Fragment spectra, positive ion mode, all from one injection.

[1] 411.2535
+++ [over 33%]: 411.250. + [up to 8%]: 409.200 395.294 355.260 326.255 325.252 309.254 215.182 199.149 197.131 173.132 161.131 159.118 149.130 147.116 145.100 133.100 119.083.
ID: C24H36NaO4+; most likely C24H36O4 as [M+Na]+. No structure assigned. Confidence 0.86. RT = 5.7 min.
Possible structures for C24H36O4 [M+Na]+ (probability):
3,12-Diketocholanic acid, CC(CCC(=O)O)C1CCC2C3CCC4CC(=O)CCC4(C)C3CC(=O)C12C 45%
none of these 55%
Fragment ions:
411.250 precursor
355.260 C22H36NaO2+ (loss of C2O2)
325.252 C23H33O+ (loss of CH3NaO3)
199.149 C15H19+
173.132 C13H17+
147.116 C11H15+
145.100 C11H13+

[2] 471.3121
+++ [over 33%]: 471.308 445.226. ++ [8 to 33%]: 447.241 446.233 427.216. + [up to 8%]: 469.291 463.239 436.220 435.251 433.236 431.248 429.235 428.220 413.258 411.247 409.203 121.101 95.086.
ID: By mass alone: 121.101 C9H13+, 95.086 C7H11+. No confident formula. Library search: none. RT = 5.8 min

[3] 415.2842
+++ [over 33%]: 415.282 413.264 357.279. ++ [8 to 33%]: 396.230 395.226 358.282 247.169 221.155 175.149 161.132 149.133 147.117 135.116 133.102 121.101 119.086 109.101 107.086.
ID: Composition C24H40NaO4+; not identified further. Confidence 1.00. RT = 6.0 min.
Fragment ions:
415.282 precursor
357.279 C24H37O2+ (loss of H3NaO2)
247.169 C16H23O2+
161.132 C12H17+
149.133 C11H17+
147.117 C11H15+
135.116 C10H15+
133.102 C10H13+
121.101 C9H13+
119.086 C9H11+
109.101 C8H13+
107.086 C8H11+

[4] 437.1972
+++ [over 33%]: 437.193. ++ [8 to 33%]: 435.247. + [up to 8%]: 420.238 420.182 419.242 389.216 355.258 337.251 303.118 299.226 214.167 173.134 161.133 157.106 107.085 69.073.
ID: Ion formula probably C24H30NaO6+. A better scan would help confirm this. RT = 5.8 min

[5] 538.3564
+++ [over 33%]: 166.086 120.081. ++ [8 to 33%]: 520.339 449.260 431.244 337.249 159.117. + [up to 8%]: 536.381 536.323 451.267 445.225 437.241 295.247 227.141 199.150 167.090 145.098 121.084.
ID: By mass alone: 159.117 C12H15+, 120.081 C8H10N+. Often a marker: 120.081 (phenylalanine immonium); isomers are possible. No confident formula. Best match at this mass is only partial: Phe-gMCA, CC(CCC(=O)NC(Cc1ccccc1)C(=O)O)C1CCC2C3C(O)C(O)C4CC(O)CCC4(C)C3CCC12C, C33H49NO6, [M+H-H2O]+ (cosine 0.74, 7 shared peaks). RT = 5.9 min

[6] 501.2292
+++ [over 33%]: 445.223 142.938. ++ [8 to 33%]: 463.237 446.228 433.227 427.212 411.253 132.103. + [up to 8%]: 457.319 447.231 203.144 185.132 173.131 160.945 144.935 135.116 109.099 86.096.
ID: By mass alone: 135.116 C10H15+, 86.096 C5H12N+. No confident formula. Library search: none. RT = 5.7 min

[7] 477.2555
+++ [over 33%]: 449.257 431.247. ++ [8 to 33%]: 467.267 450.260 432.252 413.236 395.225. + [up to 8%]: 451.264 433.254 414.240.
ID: Neutral losses: CO to 449.257, CH2O2 to 431.247, CH2O2 + H2O to 413.236. No confident formula. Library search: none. RT = 5.9 min

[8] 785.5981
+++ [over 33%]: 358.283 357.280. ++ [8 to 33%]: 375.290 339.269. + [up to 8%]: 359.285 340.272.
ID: Composition C48H81O8+; not identified further. RT = 6.0 min

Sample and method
Species: Homo sapiens
Mass spectrometer: maXis
Preparation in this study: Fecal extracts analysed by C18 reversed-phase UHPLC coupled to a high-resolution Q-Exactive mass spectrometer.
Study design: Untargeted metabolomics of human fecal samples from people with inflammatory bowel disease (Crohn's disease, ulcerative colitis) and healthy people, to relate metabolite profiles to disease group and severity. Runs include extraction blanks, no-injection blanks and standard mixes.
This injection: clinical group: Crohn's disease; material: feces
Title: IBD Severity Part 2 Human Samples
